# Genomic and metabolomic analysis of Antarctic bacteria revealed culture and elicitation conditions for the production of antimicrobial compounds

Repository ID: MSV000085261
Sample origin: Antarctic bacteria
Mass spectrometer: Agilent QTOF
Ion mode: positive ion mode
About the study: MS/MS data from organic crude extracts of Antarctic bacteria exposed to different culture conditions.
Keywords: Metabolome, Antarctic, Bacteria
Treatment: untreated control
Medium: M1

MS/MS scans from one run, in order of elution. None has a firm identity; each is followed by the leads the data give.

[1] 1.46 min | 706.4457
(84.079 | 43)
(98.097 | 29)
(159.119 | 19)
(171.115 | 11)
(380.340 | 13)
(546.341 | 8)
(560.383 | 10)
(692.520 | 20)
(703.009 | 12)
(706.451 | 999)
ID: Tentative composition C39H64NO10+. A better scan would help confirm this.

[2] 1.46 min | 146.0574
(91.054 | 64) C7H7+
(92.046 | 51) C4H7NNa+
(105.035 | 56)
(118.064 | 739) C6H9NNa+
(119.068 | 94)
(120.043 | 71)
(130.060 | 34)
(133.012 | 32)
(137.890 | 40)
(146.058 | 999) C7H9NNaO+ precursor
ID: C7H9NNaO+; most likely C7H9NO as [M+Na]+. No structure assigned. A better scan would help confirm this.

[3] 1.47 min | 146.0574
(51.022 | 375)
(58.065 | 171) C3H8N+
(65.037 | 833)
(74.046 | 96)
(77.037 | 999)
(91.055 | 921) C7H7+
(93.071 | 163) C7H9+
(101.037 | 121)
(105.068 | 150)
(117.055 | 411)
ID: Tentative composition C7H9NNaO+. A better scan would help confirm this.

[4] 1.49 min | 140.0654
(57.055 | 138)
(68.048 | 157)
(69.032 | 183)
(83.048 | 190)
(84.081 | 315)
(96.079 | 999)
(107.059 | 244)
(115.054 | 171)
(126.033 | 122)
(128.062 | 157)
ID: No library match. No confident formula.

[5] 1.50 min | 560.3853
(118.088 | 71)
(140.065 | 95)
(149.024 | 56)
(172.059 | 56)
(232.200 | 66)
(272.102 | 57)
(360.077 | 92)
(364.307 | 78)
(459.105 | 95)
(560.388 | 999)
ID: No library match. No confident formula.

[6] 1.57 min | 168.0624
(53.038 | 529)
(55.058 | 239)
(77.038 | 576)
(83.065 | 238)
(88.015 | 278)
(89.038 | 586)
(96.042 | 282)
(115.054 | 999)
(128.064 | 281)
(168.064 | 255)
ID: Tentative composition C6H11NNaO3+. A better scan would help confirm this. Much of the strong signal is not assigned to this ion.

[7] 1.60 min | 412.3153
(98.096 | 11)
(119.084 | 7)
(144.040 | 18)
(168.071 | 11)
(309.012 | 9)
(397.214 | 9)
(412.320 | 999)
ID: The ion is C27H42NO2+. A better scan would help confirm this.

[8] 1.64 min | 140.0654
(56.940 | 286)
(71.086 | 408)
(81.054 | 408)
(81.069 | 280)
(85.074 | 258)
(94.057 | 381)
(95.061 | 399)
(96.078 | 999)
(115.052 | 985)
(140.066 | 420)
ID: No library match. No confident formula.

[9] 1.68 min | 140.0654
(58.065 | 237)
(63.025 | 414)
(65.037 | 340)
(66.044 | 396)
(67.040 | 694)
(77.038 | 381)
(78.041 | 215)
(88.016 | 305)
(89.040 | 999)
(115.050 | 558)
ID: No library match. No confident formula.

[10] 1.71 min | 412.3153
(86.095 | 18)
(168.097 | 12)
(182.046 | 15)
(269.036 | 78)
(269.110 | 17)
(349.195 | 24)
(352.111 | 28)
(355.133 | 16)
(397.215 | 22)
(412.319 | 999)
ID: Tentative composition C27H42NO2+. A better scan would help confirm this.

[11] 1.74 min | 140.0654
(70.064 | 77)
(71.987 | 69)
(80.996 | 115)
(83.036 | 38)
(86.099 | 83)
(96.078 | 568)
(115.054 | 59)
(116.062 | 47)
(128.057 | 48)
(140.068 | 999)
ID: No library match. No confident formula.

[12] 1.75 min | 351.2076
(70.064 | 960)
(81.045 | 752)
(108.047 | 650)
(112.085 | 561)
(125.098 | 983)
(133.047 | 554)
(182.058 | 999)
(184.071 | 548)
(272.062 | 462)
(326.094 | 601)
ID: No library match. No confident formula. Low-mass fragments fit 70.064 C4H8N+. Commonly read as 70.064 (proline immonium), though other structures fit.

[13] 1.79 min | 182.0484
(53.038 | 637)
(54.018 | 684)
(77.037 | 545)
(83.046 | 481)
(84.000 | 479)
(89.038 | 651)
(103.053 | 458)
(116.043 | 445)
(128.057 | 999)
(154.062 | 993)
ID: Tentative composition C6H8N5S+. A better scan would help confirm this. Much of the strong signal is not assigned to this ion.

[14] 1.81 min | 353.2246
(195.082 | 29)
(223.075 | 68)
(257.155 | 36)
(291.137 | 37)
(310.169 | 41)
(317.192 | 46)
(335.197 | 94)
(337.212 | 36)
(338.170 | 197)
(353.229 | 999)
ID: Tentative composition C18H34NaO5+. A better scan would help confirm this.

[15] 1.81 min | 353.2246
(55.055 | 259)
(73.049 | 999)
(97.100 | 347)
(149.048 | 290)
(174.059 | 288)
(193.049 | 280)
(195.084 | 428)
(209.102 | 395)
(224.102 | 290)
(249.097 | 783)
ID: Tentative composition C18H34NaO5+. A better scan would help confirm this.

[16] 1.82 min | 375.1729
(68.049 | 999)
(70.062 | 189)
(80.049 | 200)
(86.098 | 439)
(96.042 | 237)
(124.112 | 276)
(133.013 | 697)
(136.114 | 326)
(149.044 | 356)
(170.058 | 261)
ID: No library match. No confident formula. Low-mass fragments fit 68.049 C4H6N+.

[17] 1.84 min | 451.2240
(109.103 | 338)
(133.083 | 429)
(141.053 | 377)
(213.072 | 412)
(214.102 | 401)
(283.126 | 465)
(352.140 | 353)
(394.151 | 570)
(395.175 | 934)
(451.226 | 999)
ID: Tentative composition C22H36NaO8+. Another ion of the same compound would help confirm this. Much of the strong signal is not assigned to this ion.

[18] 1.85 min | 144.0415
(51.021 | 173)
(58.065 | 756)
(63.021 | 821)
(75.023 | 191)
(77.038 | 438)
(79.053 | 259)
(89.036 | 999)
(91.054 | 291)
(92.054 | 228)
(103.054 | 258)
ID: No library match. No confident formula. Low-mass fragments fit 91.054 C7H7+. Commonly read as 91.054 (benzyl or tropylium), though other structures fit.

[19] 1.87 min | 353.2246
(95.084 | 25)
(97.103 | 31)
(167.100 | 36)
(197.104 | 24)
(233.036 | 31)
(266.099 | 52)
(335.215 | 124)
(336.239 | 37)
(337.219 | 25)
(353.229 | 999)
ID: Tentative composition C18H34NaO5+. A better scan would help confirm this.

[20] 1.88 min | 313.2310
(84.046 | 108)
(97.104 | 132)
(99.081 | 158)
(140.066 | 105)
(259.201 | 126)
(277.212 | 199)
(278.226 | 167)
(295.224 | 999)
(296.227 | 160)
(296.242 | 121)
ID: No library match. No confident formula. Neutral losses: 2 H2O to 277.212, 3 H2O to 259.201.

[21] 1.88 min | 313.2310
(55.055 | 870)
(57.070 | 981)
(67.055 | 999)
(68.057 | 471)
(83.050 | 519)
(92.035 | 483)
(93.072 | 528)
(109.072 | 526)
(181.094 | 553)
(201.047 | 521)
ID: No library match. No confident formula. Low-mass fragments fit 67.055 C5H7+, 57.070 C4H9+, 55.055 C4H7+.

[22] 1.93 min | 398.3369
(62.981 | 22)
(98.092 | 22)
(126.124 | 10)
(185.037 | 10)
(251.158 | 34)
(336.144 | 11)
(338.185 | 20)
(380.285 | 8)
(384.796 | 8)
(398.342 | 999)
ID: The ion is C27H44NO+. A better scan would help confirm this.

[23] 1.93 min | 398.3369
(56.049 | 59) C3H6N+
(71.083 | 123)
(98.095 | 999) C6H12N+
(105.066 | 266)
(126.123 | 82)
(146.058 | 65) C9H8NO+
(147.120 | 63)
(226.172 | 108)
(354.235 | 208)
(382.211 | 80)
ID: [M+H]+ of C27H43NO; a weak lead is Solanidine, CC1CCC2C(C)C3C(CC4C5CC=C6CC(O)CCC6(C)C5CCC43C)N2C1 or something close to it.
Structure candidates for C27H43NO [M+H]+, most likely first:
  Solanidine, CC1CCC2C(C)C3C(CC4C5CC=C6CC(O)CCC6(C)C5CCC43C)N2C1, p=0.42
  CC1CCC2C(C)C3C(CC4C5CCC6=CC(O)CCC6(C)C5CCC43C)N2C1, p=0.10
  not listed, p=0.48

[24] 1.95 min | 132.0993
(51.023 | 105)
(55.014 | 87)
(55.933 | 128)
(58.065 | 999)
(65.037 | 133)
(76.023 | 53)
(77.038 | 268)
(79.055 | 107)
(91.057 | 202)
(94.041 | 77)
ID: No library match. No confident formula. Low-mass fragments fit 58.065 C3H8N+.

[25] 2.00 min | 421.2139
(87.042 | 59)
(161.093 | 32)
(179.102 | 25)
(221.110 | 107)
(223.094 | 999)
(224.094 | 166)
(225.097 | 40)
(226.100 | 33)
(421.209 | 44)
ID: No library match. Formula candidates: C22H33N2O4S+ (score 0.13, explains 96%). Low-mass fragments fit 87.042 C4H7O2+.

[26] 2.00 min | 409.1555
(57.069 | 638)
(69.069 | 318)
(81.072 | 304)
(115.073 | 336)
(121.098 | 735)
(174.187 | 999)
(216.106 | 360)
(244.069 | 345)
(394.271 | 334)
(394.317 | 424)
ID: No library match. No confident formula. Low-mass fragments fit 69.069 C5H9+, 57.069 C4H9+.

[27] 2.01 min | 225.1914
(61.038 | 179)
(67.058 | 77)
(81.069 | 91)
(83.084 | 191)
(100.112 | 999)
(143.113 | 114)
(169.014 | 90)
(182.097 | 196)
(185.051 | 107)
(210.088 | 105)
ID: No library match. No confident formula. Low-mass fragments fit 100.112 C6H14N+.

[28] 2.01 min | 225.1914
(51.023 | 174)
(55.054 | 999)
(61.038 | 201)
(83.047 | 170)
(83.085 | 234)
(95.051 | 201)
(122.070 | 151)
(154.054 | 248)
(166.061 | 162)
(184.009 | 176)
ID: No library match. No confident formula.

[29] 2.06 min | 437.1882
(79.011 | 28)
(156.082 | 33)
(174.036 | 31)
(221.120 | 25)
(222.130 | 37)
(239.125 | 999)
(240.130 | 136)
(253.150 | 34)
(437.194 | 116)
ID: Tentative composition C24H30NaO6+. Another ion of the same compound would help confirm this.

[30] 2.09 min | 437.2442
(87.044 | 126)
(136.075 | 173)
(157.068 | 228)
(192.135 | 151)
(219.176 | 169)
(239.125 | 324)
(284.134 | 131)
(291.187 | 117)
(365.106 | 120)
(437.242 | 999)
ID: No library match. No confident formula. Neutral losses: C6H10O4 to 291.187. Low-mass fragments fit 87.044 C4H7O2+.

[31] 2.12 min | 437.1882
(67.054 | 25) C5H7+
(69.035 | 37)
(83.008 | 30)
(127.039 | 34) C6H7O3+
(135.003 | 49)
(237.114 | 14)
(303.118 | 167) C15H20NaO5+
(320.830 | 9)
(407.176 | 15)
(437.191 | 999) C24H30NaO6+ precursor
ID: Tentative composition C24H30NaO6+. Another ion of the same compound would help confirm this.

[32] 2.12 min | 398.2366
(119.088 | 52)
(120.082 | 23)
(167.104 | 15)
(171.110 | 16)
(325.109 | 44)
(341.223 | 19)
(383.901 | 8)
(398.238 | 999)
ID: Tentative composition C21H33N3NaO3+. Another ion of the same compound would help confirm this.

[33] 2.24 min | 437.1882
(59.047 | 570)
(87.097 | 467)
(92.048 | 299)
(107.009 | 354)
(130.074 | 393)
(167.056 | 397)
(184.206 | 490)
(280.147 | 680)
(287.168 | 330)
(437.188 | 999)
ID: Tentative composition C24H30NaO6+. Another ion of the same compound would help confirm this.

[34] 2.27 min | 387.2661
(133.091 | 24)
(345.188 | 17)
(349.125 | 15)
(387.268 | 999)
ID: Tentative composition C19H40NaO6+. Another ion of the same compound would help confirm this.
